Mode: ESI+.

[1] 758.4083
**s, above 25% of base peak** 70.0645 [C4H8N+]	199.1082 [C9H15N2O3+]	217.1341 [C13H17N2O+]	227.1032	344.1822	758.4066 [C37H56N7O10+ precursor]
**m, 5-25%** 171.1137	218.1371	228.1062	229.1185	245.1284 [C14H17N2O2+]	247.1295	268.1659 [C13H22N3O3+]	326.1718	345.1852	491.2508	588.3017 [C29H42N5O8+]
**w, below 5%** 120.0806 [C8H10N+]	143.1184	169.0974 [C8H13N2O2+]	200.1114	246.1318	273.1605	316.1655	346.1859	415.2347	589.3054
-> Likely formula C37H55N7O10 ([M+H]+, ion C37H56N7O10+). Class: Carboxylic acids and derivatives. Elutes at 5.5 min.
Ranked candidates for C37H55N7O10 [M+H]+: CC(NC(=O)C(N)C(C)C)C(=O)N1CCCC1C(=O)NC(Cc1ccccc1)C(=O)N1CCCC1C(=O)NC(CCC(=O)O)C(=O)NC(C(=O)O)C(C)C (in silico), p=0.22; not listed, p=0.78

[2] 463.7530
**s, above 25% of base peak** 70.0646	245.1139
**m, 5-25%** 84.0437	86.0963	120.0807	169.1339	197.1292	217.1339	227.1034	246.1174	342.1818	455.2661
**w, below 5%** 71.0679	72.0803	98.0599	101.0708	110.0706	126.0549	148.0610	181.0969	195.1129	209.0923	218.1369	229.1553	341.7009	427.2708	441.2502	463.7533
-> Small ions: 169.1339 C9H17N2O+, 120.0807 C8H10N+, 86.0963 C5H12N+, 84.0437 C4H6NO+, 70.0646 C4H8N+. Commonly read as 70.0646 (proline immonium), though other structures fit. Elutes at 5.5 min.

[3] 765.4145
**s, above 25% of base peak** 244.1301 [C11H14N7+]	275.1875	765.4122 [C35H57N8O11+ precursor]
**m, 5-25%** 70.0647 [C4H8N+]	72.0801 [C4H10N+]	86.0599 [C4H8NO+]	86.0960 [C5H12N+]	89.1069 [C4H13N2+]	159.0919 [C10H11N2+]	169.1338 [C9H17N2O+]	213.1599 [C11H21N2O2+]	230.1659 [C14H20N3+]	245.1304	246.1253 [C15H18O3+•]	258.1610 [C17H22O2+•]	276.1914	362.2191 [C18H28N5O3+]	491.2375	493.2419
**w, below 5%** 131.0818 [C5H11N2O2+]	147.0774	211.1444 [C11H19N2O2+]	213.1412	244.0926 [C9H14N3O5+]	244.1654 [C11H22N3O3+]	274.1190 [C14H16N3O3+]	363.2243	473.2247
-> Best ion formula, uncertain: C35H57N8O11+. Elutes at 5.5 min.

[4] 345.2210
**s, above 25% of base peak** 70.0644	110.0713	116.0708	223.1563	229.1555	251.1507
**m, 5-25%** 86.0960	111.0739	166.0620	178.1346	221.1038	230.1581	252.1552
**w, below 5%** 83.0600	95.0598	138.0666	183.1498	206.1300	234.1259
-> Small ions: 116.0708 C5H10NO2+, 110.0713 C5H8N3+, 86.0960 C5H12N+. Commonly read as 110.0713 (histidine immonium), 86.0960 (leucine or isoleucine immonium), though other structures fit. Elutes at 5.5 min.

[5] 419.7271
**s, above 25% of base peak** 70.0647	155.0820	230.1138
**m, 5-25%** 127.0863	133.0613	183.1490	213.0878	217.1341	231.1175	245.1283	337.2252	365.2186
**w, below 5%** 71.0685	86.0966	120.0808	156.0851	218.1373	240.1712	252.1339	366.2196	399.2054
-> Small ions: 155.0820 C7H11N2O2+, 127.0863 C6H11N2O+, 70.0647 C4H8N+. Commonly read as 70.0647 (proline immonium), though other structures fit. Elutes at 5.5 min.

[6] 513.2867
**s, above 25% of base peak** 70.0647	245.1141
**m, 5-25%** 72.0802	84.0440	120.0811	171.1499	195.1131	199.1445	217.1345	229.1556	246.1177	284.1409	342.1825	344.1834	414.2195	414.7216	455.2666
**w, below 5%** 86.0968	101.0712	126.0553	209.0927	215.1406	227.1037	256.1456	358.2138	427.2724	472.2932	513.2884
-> Small ions: 120.0811 C8H10N+, 84.0440 C4H6NO+, 72.0802 C4H10N+, 70.0647 C4H8N+. Commonly read as 70.0647 (proline immonium), though other structures fit. Elutes at 5.5 min.

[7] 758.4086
**s, above 25% of base peak** 70.0646 [C4H8N+]	217.1341 [C13H17N2O+]	227.1032	344.1824	758.4083 [C37H56N7O10+ precursor]
**m, 5-25%** 171.1131 [C8H15N2O2+]	199.1083 [C9H15N2O3+]	218.1376	228.1065	229.1188	245.1288 [C14H17N2O2+]	247.1300 [C11H15N6O+]	268.1665 [C15H24O4+•]	326.1718	345.1856	491.2512	588.3036	589.3074
**w, below 5%** 120.0812 [C8H10N+]	143.1181	169.0976 [C8H13N2O2+]	200.1118	246.1315	273.1608	316.1668	346.1871	374.1726	415.2356
-> Likely formula C37H55N7O10 ([M+H]+, ion C37H56N7O10+). Class: Carboxylic acids and derivatives. Elutes at 5.5 min.
Ranked candidates for C37H55N7O10 [M+H]+: CC(NC(=O)C(N)C(C)C)C(=O)N1CCCC1C(=O)NC(Cc1ccccc1)C(=O)N1CCCC1C(=O)NC(CCC(=O)O)C(=O)NC(C(=O)O)C(C)C (in silico), p=0.22; not listed, p=0.78

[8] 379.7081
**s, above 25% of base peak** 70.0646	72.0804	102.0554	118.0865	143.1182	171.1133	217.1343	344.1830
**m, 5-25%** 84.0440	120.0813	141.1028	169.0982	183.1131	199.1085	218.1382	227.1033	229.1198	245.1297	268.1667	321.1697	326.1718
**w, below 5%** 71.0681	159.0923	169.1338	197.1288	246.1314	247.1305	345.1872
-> Small ions: 143.1182 C7H15N2O+, 120.0813 C8H10N+, 118.0865 C5H12NO2+, 102.0554 C4H8NO2+, 84.0440 C4H6NO+, 72.0804 C4H10N+, 70.0646 C4H8N+. Commonly read as 120.0813 (phenylalanine immonium), 70.0646 (proline immonium), though other structures fit. Elutes at 5.5 min.

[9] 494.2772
**s, above 25% of base peak** 70.0647 [C4H8N+]	86.0965 [C5H12N+]	116.0710 [C5H10NO2+]	494.2784 [C27H36N5O4+ precursor]
**m, 5-25%** 72.0806 [C4H10N+]	84.0806 [C5H10N+]	98.0596 [C5H8NO+]	110.0721 [C5H8N3+]	120.0808 [C8H10N+]	126.0542 [C6H8NO2+]	129.1023 [C6H13N2O+]	136.0774	167.0813 [C8H11N2O2+]	171.1497 [C9H19N2O+]	183.1494 [C10H19N2O+]	185.0926 [C8H13N2O3+]	199.1446 [C10H19N2O2+]	203.1023 [C8H15N2O4+]	211.1446 [C11H19N2O2+]	217.1344 [C13H17N2O+]	226.1565	229.1558	233.0961 [C17H13O+]	244.1303	244.1671	245.1309	437.7353
-> Best ion formula, uncertain: C27H36N5O4+. This ion alone may not settle the call. Elutes at 5.6 min.

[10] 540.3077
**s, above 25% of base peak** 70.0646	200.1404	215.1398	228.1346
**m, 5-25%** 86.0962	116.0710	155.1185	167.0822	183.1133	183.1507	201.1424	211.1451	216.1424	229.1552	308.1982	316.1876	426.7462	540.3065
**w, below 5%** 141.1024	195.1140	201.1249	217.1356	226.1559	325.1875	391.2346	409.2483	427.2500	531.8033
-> Small ions: 116.0710 C5H10NO2+, 86.0962 C5H12N+, 70.0646 C4H8N+. Commonly read as 86.0962 (leucine or isoleucine immonium), 70.0646 (proline immonium), though other structures fit. Elutes at 5.6 min.

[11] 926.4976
**s, above 25% of base peak** 583.3248	926.4979 [C45H68N9O12+ precursor]
**m, 5-25%** 70.0646 [C4H8N+]	169.1341 [C9H17N2O+]	197.1290 [C10H17N2O2+]	245.1167 [C15H17O3+]	294.1821	342.1821	355.1625 [C16H19N8O2+]	358.2136	427.2708 [C24H35N4O3+]	441.2502	455.2660	486.2722	554.3345	555.3336	584.3281	654.3984	682.3925	827.4298 [C40H59N8O11+]
**w, below 5%** 217.1344	341.1827	413.2552 [C23H33N4O3+]	456.2699	472.2931	526.3397	683.3965	828.4322
-> Best ion formula, uncertain: C45H68N9O12+. Elutes at 5.6 min.
Ranked candidates for C45H67N9O12 [M+H]+: CCC(C)C(NC(=O)C(Cc1ccccc1)NC(=O)C1CCCN1C(=O)C1CCCN1C(=O)C(N)C(C)C)C(=O)NC(CCC(N)=O)C(=O)N1CCCC1C(=O)NC(CCC(=O)O)C(=O)O, p=0.11; CC(C)CC(NC(=O)C(Cc1ccccc1)NC(=O)C1CCCN1C(=O)C1CCCN1C(=O)C(N)C(C)C)C(=O)NC(CCC(N)=O)C(=O)N1CCCC1C(=O)NC(CCC(=O)O)C(=O)O (in silico), p=0.03; not listed, p=0.86

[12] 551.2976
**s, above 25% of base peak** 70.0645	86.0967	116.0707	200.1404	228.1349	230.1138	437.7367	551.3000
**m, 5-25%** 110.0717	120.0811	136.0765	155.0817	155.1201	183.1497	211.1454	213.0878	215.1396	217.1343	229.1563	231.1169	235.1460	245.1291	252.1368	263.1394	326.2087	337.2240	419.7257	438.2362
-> Small ions: 155.0817 C7H11N2O2+, 120.0811 C8H10N+, 116.0707 C5H10NO2+, 86.0967 C5H12N+, 70.0645 C4H8N+. Commonly read as 86.0967 (leucine or isoleucine immonium), 70.0645 (proline immonium), though other structures fit. Elutes at 5.6 min.

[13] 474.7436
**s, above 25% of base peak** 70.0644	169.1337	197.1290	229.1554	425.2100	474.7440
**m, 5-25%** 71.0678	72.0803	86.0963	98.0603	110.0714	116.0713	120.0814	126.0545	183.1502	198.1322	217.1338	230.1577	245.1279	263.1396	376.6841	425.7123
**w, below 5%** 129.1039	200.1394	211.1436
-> Small ions: 169.1337 C9H17N2O+, 110.0714 C5H8N3+, 98.0603 C5H8NO+, 86.0963 C5H12N+, 72.0803 C4H10N+. Commonly read as 86.0963 (leucine or isoleucine immonium), though other structures fit. Elutes at 5.6 min.

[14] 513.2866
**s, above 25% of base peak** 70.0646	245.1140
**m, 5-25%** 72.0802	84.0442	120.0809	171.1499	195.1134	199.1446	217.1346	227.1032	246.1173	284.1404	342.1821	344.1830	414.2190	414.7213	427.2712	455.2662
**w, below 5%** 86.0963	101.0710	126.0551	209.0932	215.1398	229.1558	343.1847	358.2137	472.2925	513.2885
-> Small ions: 120.0809 C8H10N+, 84.0442 C4H6NO+, 72.0802 C4H10N+, 70.0646 C4H8N+. Commonly read as 70.0646 (proline immonium), though other structures fit. Elutes at 5.6 min.

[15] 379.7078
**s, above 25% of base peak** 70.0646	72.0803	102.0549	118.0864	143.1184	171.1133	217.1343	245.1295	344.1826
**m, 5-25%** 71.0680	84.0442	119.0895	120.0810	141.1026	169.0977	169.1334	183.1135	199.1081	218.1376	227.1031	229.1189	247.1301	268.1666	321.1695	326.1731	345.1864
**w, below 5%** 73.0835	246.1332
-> Small ions: 169.1334 C9H17N2O+, 143.1184 C7H15N2O+, 141.1026 C7H13N2O+, 120.0810 C8H10N+, 118.0864 C5H12NO2+, 102.0549 C4H8NO2+, 84.0442 C4H6NO+, 72.0803 C4H10N+, 70.0646 C4H8N+. Commonly read as 120.0810 (phenylalanine immonium), 70.0646 (proline immonium), though other structures fit. Elutes at 5.6 min.

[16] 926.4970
**s, above 25% of base peak** 583.3250	926.4976 [C45H68N9O12+ precursor]
**m, 5-25%** 70.0645 [C4H8N+]	169.1339 [C9H17N2O+]	197.1291 [C10H17N2O2+]	245.1161 [C15H17O3+]	294.1820	342.1822	355.1618	358.2134	413.2556	427.2711	441.2508	455.2661	486.2722	554.3347	555.3350	584.3281	654.3976	682.3943	683.3970	827.4301 [C40H59N8O11+]
**w, below 5%** 217.1342 [C13H17N2O+]	356.1478	456.2697	472.2932	526.3400	828.4329
-> Best ion formula, uncertain: C45H68N9O12+. Elutes at 5.6 min.
Ranked candidates for C45H67N9O12 [M+H]+: CCC(C)C(NC(=O)C(Cc1ccccc1)NC(=O)C1CCCN1C(=O)C1CCCN1C(=O)C(N)C(C)C)C(=O)NC(CCC(N)=O)C(=O)N1CCCC1C(=O)NC(CCC(=O)O)C(=O)O, p=0.11; CC(C)CC(NC(=O)C(Cc1ccccc1)NC(=O)C1CCCN1C(=O)C1CCCN1C(=O)C(N)C(C)C)C(=O)NC(CCC(N)=O)C(=O)N1CCCC1C(=O)NC(CCC(=O)O)C(=O)O (in silico), p=0.03; not listed, p=0.86

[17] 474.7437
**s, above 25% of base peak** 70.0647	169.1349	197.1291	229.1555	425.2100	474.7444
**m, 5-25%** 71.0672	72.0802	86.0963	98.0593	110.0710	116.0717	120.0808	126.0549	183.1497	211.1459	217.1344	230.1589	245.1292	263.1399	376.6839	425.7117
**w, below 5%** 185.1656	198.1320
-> Small ions: 126.0549 C6H8NO2+, 120.0808 C8H10N+, 110.0710 C5H8N3+, 86.0963 C5H12N+, 72.0802 C4H10N+, 70.0647 C4H8N+. Commonly read as 120.0808 (phenylalanine immonium), 70.0647 (proline immonium), though other structures fit. Elutes at 5.6 min.

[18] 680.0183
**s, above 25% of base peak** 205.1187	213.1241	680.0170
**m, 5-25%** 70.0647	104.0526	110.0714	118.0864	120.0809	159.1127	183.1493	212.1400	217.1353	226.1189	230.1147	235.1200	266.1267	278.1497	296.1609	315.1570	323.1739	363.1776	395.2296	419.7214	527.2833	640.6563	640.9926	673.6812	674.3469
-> Small ions: 159.1127 C7H15N2O2+, 120.0809 C8H10N+, 118.0864 C5H12NO2+, 110.0714 C5H8N3+, 70.0647 C4H8N+. Commonly read as 120.0809 (phenylalanine immonium), 110.0714 (histidine immonium), 70.0647 (proline immonium), though other structures fit. Elutes at 5.6 min.

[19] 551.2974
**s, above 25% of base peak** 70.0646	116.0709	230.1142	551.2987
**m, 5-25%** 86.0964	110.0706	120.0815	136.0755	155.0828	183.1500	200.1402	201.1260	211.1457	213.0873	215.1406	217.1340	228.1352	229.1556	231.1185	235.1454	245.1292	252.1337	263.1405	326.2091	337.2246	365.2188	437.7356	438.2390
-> Small ions: 136.0755 C8H10NO+, 116.0709 C5H10NO2+, 110.0706 C5H8N3+, 86.0964 C5H12N+, 70.0646 C4H8N+. Commonly read as 136.0755 (tyrosine immonium), 86.0964 (leucine or isoleucine immonium), 70.0646 (proline immonium), though other structures fit. Elutes at 5.6 min.

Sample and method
Species: Burkholderia
MS platform: impact
Time: 24 h
Extract: solid-phase extraction
Strain: Burkholderia dolosa AU0645
Medium: LB
Project: Burkholderia trimethoprim LB
Repository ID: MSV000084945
